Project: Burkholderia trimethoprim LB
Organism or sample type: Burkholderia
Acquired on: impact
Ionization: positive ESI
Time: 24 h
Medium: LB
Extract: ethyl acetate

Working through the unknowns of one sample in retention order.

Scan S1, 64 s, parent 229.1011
70.066 = 7 C4H8N+
84.045 = 3
86.097 = 2
116.072 = 3
125.071 = 32 C6H9N2O+
153.103 = 5 C8H13N2O+
181.097 = 100 C9H13N2O2+
182.100 = 11
211.108 = 4
229.101 = 7 C10H17N2O2S+ (precursor)
Assignment: Tentatively cyclo(methionylpropyl), CSCCC1NC(=O)C2CCCN2C1=O or a related isomer (C10H16N2O2S, [M+H]+). (p = 0.60).
Chance of each structure for C10H16N2O2S [M+H]+: cyclo(methionylpropyl), CSCCC1NC(=O)C2CCCN2C1=O (0.60) | not listed (0.40)

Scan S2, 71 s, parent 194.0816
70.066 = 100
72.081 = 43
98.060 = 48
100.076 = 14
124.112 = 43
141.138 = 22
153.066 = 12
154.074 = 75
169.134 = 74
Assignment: Ion formula probably C10H12NO3+. Another ion of the same compound would help confirm this. Some main peaks are unassigned, so the spectrum may be mixed.

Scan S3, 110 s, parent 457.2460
70.066 = 7 C4H8N+
107.050 = 5 C7H7O+
136.076 = 15 C8H10NO+
155.082 = 6 C7H11N2O2+
169.134 = 2
197.129 = 30 C10H17N2O2+
198.132 = 3
233.128 = 3
261.123 = 100 C14H17N2O3+
262.126 = 15
Assignment: Tentatively Mabetailiamide, CC(C)C1NC(=O)C2CCCN2C(=O)C(Cc2ccc(O)cc2)NC(=O)C2CCCN2C1=O or a related isomer (C24H32N4O5, [M+H]+). Class: Carboxylic acids and derivatives. (p = 0.60).
Chance of each structure for C24H32N4O5 [M+H]+: Mabetailiamide, CC(C)C1NC(=O)C2CCCN2C(=O)C(Cc2ccc(O)cc2)NC(=O)C2CCCN2C1=O (0.60) | not listed (0.40)
